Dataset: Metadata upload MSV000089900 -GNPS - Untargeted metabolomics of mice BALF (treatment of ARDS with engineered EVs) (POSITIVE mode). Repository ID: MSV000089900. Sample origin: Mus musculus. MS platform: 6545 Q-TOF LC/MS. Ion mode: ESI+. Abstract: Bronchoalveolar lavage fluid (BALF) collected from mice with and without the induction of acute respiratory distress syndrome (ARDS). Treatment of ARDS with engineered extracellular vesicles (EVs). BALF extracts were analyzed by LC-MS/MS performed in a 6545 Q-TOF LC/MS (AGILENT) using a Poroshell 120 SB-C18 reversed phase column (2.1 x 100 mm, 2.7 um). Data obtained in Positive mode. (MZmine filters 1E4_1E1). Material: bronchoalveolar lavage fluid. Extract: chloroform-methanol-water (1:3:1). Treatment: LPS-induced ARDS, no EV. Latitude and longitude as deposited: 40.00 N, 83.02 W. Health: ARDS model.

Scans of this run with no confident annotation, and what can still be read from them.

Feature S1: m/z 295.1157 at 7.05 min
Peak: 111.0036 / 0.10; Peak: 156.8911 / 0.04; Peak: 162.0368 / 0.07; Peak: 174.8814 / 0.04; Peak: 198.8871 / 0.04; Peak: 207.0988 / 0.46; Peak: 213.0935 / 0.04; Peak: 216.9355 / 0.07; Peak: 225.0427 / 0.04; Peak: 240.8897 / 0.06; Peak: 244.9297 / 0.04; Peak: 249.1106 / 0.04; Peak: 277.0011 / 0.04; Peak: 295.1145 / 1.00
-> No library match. Formula candidates: C11H23N2O3S2+ (score 0.14, explains 44%).

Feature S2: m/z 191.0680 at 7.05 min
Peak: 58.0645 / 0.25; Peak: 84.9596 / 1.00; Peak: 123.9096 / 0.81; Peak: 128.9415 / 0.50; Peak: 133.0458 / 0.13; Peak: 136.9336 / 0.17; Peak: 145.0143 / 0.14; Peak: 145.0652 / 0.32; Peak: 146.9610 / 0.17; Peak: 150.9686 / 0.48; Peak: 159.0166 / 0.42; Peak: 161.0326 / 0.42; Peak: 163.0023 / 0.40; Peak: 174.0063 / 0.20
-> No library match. No confident formula.

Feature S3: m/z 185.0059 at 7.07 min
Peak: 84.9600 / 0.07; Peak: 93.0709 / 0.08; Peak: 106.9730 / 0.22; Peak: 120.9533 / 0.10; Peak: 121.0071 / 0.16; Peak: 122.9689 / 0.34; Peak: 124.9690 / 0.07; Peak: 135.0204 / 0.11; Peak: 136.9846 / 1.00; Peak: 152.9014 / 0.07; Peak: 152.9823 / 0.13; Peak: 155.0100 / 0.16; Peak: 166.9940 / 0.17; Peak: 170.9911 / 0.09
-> Likely inorganic or metal-containing ion. Confidence 0.80.

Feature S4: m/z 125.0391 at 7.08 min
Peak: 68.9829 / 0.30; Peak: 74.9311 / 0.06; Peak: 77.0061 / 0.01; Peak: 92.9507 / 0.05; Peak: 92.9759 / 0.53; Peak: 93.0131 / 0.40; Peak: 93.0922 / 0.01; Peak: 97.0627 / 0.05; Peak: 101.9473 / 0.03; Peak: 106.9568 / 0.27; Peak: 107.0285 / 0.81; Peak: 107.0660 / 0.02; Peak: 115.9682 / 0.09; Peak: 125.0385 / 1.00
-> Likely aluminium adduct ion: AlC2H10O4+. Confidence 0.79.

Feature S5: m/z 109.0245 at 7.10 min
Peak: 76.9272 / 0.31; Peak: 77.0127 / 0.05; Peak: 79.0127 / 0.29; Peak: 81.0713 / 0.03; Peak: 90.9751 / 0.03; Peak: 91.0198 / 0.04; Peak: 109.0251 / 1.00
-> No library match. No confident formula. Neutral losses: CH2O to 79.0127.

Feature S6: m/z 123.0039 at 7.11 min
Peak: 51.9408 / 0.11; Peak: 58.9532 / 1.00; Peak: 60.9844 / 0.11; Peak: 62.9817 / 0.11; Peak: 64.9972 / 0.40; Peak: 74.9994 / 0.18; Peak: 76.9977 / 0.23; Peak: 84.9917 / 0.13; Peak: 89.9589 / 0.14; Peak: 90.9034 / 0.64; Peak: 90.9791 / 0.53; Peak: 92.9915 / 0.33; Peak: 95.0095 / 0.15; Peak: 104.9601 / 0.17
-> Likely inorganic or metal-containing ion. This scan alone may not settle the call. Confidence 0.75.

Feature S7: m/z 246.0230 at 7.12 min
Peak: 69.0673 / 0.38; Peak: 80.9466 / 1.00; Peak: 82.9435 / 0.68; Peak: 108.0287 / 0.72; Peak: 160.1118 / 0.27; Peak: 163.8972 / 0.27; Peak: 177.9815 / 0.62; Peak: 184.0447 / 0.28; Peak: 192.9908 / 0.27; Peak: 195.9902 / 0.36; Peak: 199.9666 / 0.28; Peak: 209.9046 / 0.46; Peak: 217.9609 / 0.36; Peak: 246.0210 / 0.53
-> Best ion formula, uncertain: C7H13NNaO3S2+. This ion alone may not settle the call. Some main peaks are unassigned, so the spectrum may be mixed.

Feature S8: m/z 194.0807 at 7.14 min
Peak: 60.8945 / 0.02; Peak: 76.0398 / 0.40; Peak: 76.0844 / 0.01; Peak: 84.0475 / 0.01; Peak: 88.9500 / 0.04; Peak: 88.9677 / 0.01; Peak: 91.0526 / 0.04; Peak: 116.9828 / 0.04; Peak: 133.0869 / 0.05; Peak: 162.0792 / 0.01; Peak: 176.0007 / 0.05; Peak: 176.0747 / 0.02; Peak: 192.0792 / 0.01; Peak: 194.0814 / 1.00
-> Tentatively Phenylacetylglycine, O=C(O)CNC(=O)Cc1ccccc1 or a related isomer (C10H11NO3, [M+H]+). Confidence 0.60.
Ranked candidates for C10H11NO3 [M+H]+: Phenylacetylglycine, O=C(O)CNC(=O)Cc1ccccc1: 0.47 | none of these: 0.53
Peaks: 194.0814 C10H12NO3+ (precursor) | 91.0526 C7H7+ | 76.0398 C2H6NO2+

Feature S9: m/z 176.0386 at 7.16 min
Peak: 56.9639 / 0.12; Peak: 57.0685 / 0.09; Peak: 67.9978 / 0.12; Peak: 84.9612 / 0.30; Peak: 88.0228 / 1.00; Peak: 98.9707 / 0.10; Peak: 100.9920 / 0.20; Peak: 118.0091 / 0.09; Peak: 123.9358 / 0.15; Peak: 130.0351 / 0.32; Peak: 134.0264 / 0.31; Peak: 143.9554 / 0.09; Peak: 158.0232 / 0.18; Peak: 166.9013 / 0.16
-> Best ion formula, uncertain: C6H10NO3S+. Likely class: Carboxylic acids and derivatives. Possibly formed in the source. Confidence 0.58.
Peaks: 134.0264 C4H8NO2S+ | 88.0228 C3H6NS+ | 57.0685 C4H9+

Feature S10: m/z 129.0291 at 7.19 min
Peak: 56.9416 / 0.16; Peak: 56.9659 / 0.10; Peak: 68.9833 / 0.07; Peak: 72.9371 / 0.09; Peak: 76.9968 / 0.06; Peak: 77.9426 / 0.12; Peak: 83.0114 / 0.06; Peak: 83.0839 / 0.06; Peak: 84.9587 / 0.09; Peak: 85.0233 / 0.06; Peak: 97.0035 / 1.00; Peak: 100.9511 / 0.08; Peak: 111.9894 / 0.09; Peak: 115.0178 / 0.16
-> Likely inorganic or metal-containing ion. This scan alone may not settle the call. Confidence 0.73.

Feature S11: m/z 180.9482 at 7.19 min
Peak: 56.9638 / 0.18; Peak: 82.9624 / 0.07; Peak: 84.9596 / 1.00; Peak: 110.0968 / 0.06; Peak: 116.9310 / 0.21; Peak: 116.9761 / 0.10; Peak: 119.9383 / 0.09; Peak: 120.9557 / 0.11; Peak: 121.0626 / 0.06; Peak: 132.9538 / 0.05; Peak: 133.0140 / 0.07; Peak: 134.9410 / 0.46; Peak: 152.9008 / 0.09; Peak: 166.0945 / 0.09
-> Likely inorganic or metal-containing ion. Confidence 0.80.

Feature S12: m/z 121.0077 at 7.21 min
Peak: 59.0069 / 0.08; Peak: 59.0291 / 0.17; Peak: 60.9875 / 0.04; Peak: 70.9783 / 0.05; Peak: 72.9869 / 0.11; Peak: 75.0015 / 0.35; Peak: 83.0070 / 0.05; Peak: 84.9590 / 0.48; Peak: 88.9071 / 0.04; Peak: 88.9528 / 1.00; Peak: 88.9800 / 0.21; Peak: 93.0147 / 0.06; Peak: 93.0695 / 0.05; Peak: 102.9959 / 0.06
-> Likely inorganic or metal-containing ion. This scan alone may not settle the call. Confidence 0.77.

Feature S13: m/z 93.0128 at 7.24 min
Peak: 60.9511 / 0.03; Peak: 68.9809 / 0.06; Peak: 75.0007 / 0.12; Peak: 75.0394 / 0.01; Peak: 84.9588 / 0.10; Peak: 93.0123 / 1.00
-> Likely inorganic or metal-containing ion. Confidence 0.80.

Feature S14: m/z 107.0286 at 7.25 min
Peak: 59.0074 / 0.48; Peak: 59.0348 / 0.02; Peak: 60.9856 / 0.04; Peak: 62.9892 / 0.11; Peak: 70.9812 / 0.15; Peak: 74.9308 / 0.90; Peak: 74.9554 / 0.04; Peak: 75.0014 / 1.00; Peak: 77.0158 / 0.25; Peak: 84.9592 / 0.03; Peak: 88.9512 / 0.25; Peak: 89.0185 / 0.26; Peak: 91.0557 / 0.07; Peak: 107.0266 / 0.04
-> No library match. No confident formula. Neutral losses: H2O to 89.0185, CH4O to 75.0014.

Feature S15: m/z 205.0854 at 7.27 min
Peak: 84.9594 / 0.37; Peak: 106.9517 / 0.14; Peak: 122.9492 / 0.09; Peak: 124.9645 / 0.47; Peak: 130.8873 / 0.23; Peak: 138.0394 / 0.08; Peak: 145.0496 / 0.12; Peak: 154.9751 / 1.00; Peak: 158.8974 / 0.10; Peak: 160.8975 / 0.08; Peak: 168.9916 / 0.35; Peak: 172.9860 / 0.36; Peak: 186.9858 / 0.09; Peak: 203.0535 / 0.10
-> Likely inorganic or metal-containing ion. Confidence 0.80.

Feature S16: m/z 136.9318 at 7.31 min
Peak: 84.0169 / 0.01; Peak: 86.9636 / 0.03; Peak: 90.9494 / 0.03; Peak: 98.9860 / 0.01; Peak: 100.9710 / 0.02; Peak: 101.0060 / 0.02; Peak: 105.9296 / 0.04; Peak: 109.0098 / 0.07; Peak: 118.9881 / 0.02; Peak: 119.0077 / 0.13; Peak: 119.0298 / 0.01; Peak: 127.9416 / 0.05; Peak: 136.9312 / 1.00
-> Likely inorganic or metal-containing ion. This scan alone may not settle the call. Confidence 0.70.

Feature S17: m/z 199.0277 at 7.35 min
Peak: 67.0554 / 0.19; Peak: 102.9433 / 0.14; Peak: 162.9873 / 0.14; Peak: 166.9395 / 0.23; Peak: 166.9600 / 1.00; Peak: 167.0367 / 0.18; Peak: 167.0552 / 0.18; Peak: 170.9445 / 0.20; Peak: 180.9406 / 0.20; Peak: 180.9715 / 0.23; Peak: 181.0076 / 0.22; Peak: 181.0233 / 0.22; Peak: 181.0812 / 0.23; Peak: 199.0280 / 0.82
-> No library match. No confident formula.

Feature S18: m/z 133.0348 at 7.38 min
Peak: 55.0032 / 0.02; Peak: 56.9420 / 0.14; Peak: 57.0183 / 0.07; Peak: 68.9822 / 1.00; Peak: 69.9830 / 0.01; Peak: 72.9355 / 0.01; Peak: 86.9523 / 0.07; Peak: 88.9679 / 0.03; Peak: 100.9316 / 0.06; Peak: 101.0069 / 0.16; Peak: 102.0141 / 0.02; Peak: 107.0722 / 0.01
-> Likely magnesium adduct ion: MgC3H9O4+. Confidence 0.74.

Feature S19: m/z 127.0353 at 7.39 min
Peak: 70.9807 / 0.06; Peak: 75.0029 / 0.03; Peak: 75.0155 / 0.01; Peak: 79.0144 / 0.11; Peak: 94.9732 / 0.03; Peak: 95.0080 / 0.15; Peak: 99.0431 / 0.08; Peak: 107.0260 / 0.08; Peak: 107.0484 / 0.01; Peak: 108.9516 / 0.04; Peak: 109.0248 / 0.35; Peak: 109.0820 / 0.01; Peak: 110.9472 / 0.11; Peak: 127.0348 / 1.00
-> Likely magnesium adduct ion: MgC3H7N2O2+. This scan alone may not settle the call. Confidence 0.55.

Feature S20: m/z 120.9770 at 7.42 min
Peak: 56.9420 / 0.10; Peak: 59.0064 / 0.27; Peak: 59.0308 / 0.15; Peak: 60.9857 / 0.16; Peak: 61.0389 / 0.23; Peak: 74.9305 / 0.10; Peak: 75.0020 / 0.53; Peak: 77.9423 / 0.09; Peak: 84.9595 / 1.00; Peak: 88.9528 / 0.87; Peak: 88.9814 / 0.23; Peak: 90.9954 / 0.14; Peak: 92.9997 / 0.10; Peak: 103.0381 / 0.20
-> Likely inorganic or metal-containing ion. This scan alone may not settle the call. Confidence 0.78.

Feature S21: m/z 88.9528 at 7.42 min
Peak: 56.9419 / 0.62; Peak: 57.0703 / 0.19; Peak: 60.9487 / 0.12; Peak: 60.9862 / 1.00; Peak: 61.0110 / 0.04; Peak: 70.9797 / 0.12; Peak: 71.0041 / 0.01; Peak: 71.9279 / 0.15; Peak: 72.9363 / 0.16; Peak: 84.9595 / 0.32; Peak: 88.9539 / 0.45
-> Likely inorganic or metal-containing ion. Confidence 0.80.

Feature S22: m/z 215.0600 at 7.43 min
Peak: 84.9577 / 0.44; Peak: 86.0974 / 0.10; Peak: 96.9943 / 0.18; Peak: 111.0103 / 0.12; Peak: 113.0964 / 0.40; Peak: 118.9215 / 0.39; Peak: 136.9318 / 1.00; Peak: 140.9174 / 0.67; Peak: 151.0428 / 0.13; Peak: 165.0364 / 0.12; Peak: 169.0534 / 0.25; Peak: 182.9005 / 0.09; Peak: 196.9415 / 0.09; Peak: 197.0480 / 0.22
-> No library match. No confident formula. Neutral losses: H2O to 197.0480, CH2O2 to 169.0534, CH2O2 + H2O to 151.0428.

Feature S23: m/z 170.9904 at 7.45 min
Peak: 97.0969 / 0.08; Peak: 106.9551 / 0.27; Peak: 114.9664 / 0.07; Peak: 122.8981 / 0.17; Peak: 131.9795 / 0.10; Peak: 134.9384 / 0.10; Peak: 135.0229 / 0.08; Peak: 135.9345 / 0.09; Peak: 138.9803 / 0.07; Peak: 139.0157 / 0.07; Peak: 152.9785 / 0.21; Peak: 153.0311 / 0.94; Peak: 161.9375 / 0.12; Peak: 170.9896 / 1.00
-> Composition C4H4NaO6+; not identified further. This scan alone may not settle the call.

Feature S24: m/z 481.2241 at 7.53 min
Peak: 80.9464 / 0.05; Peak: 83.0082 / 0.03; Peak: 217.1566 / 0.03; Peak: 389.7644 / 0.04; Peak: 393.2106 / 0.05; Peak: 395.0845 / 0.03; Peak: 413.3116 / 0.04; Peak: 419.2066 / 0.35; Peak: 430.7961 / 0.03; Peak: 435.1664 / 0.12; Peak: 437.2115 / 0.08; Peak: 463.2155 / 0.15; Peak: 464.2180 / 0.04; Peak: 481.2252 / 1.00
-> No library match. Formula candidates: C29H29N4O3+ (score 0.17, explains 57%). Neutral losses: H2O to 463.2155.

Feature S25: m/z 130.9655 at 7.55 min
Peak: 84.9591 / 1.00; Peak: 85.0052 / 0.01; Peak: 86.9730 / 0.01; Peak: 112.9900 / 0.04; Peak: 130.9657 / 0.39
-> Likely inorganic or metal-containing ion. This scan alone may not settle the call. Confidence 0.76.

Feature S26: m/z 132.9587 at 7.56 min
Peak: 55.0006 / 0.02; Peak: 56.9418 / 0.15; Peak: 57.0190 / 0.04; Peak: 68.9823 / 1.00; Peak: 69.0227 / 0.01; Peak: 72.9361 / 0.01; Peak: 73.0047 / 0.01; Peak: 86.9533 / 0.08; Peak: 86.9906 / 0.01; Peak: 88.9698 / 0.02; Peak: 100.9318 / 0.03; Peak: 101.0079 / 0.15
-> Likely inorganic or metal-containing ion. Confidence 0.80.

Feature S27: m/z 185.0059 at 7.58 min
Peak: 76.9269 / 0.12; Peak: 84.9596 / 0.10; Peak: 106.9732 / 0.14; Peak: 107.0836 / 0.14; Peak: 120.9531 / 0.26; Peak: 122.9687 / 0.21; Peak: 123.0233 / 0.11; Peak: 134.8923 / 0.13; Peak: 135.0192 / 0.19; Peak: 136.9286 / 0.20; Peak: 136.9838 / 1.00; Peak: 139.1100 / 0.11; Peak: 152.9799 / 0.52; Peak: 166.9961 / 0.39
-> Likely inorganic or metal-containing ion. This scan alone may not settle the call. Confidence 0.78.

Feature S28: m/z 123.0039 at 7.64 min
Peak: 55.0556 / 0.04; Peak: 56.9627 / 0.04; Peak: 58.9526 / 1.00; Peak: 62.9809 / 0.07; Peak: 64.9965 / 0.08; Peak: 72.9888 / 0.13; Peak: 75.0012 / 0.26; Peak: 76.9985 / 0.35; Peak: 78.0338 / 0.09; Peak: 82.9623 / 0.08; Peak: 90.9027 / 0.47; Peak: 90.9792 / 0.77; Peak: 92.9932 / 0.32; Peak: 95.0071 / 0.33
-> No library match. No confident formula. Neutral losses: CH2O to 92.9932, CH2O2 to 76.9985, CH4S to 75.0012.

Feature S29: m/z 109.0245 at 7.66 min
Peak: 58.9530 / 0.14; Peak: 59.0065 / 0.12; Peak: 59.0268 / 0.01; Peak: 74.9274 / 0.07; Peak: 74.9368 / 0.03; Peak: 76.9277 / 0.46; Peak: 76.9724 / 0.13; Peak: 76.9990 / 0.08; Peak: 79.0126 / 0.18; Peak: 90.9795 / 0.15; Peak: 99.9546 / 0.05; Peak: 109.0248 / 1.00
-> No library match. No confident formula. Neutral losses: CH2O to 79.0126, CH4O to 76.9990.
